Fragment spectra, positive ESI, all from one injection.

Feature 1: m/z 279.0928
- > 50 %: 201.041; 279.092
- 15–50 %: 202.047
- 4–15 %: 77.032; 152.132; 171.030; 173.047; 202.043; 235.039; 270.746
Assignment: Composition C18H16OP+; not identified further. Some main peaks are unassigned, so the spectrum may be mixed. tR 9.0 min. Collision energy 15.

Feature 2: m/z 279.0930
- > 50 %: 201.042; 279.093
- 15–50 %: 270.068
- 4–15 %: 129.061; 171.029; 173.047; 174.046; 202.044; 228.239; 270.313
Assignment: Tentatively Triphenylphosphine oxide, O=P(c1ccccc1)(c1ccccc1)c1ccccc1 (C18H15OP, [M+H]+). Some main peaks are unassigned, so the spectrum may be mixed. tR 8.9 min. Collision energy 15.

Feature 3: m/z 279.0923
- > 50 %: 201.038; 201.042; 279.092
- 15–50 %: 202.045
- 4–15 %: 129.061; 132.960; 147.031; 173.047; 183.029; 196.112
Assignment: Composition C18H16OP+; not identified further. Some main peaks are unassigned, so the spectrum may be mixed. tR 9.0 min. Collision energy 15.

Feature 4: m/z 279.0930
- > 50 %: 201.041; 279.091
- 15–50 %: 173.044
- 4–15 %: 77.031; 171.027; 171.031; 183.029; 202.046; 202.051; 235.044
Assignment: Composition C18H16OP+; not identified further. tR 8.9 min. Collision energy 15.

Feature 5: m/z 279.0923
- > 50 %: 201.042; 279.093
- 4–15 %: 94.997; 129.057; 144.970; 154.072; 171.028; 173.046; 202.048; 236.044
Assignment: Composition C18H16OP+; not identified further. Some main peaks are unassigned, so the spectrum may be mixed. tR 9.0 min. Collision energy 15.

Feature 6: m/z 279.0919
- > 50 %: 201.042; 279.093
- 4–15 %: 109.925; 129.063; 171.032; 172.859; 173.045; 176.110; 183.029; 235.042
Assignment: Composition C18H16OP+; not identified further. Some main peaks are unassigned, so the spectrum may be mixed. tR 8.9 min. Collision energy 15.

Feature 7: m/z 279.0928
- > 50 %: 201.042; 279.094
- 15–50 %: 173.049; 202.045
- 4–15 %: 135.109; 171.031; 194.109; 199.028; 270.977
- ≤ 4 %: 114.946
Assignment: Composition C18H16OP+; not identified further. This scan alone may not settle the call. Some main peaks are unassigned, so the spectrum may be mixed. tR 9.0 min. Collision energy 15.

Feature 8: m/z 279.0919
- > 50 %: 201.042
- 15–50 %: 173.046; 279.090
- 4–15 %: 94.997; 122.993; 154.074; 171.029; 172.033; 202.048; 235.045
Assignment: Composition C18H16OP+; not identified further. This scan alone may not settle the call. Some main peaks are unassigned, so the spectrum may be mixed. tR 8.9 min. Collision energy 15.

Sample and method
MS platform: Waters SYNAPT G2-S
